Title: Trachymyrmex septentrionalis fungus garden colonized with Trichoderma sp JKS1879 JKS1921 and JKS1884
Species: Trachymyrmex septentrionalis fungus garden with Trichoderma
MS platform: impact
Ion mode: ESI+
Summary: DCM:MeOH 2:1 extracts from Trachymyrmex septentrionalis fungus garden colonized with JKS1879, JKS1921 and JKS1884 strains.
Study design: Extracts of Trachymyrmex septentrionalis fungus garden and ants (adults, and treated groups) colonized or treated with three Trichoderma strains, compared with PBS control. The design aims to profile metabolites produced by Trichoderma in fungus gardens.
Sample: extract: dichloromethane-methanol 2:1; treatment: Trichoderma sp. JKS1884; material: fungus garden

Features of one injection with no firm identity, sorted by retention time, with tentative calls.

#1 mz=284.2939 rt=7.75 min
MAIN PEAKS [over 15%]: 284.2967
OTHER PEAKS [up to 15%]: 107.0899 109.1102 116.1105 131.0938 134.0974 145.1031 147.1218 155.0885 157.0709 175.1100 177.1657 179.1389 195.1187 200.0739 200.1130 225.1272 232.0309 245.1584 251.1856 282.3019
The ion is C18H38NO+. A better scan would help confirm this.

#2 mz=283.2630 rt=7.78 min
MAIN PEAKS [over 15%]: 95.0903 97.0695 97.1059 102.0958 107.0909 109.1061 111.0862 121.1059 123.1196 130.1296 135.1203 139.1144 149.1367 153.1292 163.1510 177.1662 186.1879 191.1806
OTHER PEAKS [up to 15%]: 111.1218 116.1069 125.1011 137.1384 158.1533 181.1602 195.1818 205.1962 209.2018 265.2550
Tentative composition C18H35O2+. A better scan would help confirm this. Much of the strong signal is not assigned to this ion.

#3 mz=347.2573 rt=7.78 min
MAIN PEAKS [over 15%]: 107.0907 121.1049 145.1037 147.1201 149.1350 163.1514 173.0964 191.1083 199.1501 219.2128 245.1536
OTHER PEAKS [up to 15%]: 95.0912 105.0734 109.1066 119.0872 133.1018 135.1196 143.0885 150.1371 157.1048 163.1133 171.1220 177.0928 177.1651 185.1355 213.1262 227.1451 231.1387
The ion is C22H35O3+. A better scan would help confirm this. Much of the strong signal is not assigned to this ion.

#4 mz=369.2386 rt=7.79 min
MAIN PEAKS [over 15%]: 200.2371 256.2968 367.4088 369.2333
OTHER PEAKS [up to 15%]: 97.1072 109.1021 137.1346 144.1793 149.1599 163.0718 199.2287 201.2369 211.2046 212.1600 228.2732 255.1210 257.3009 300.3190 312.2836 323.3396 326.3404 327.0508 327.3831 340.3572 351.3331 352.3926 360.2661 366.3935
The ion is C22H34NaO3+. This ion alone may not settle the call.

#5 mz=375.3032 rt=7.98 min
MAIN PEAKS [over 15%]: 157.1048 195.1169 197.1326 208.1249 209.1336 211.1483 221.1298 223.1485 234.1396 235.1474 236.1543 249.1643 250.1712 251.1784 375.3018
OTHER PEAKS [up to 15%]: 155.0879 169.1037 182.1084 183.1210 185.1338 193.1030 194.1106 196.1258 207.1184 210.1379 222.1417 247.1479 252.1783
Ranked ion formulas (unconfirmed): C20H43N2O2S+, score 0.35. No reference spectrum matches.

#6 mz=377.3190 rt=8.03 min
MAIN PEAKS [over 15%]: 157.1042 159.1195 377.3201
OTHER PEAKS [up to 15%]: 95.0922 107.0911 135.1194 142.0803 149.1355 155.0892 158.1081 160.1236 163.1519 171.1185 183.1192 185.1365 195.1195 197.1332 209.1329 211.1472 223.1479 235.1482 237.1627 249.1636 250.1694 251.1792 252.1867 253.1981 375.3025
Tentative composition C28H41+. A better scan would help confirm this. Much of the strong signal is not assigned to this ion.

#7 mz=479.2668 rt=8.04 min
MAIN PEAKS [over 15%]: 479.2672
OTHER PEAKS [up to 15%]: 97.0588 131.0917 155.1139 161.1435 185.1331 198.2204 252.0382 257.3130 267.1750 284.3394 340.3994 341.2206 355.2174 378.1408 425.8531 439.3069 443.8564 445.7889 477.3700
Tentative composition C28H41NaO3P+. This ion alone may not settle the call.

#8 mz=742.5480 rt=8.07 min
MAIN PEAKS [over 15%]: 138.0946 161.1342 [C12H17+] 259.2440 [C19H31+] 272.2574 273.2243 [C19H29O+] 276.2687 [C19H34N+] 277.2530 [C19H33O+] 282.2765 290.2507 [C19H32NO+] 294.2778 314.2725 [C18H36NO3+] 392.3122 [C28H40O+•] 393.3163 [C28H41O+] 410.3293 [C24H44NO4+] 530.4951 [C35H64NO2+] 548.5024 [C35H66NO3+] 566.5146 [C35H68NO4+] 603.5364 [C39H71O4+]
OTHER PEAKS [up to 15%]: 121.0702 121.1030 [C9H13+] 133.1002 184.0765 [C12H10NO+] 205.1976 [C15H25+] 247.2419 [C18H31+] 254.2477 [C16H32NO+] 295.2632 [C19H35O2+] 312.2879 382.3328 [C23H44NO3+]
Tentative composition C41H76NO10+.
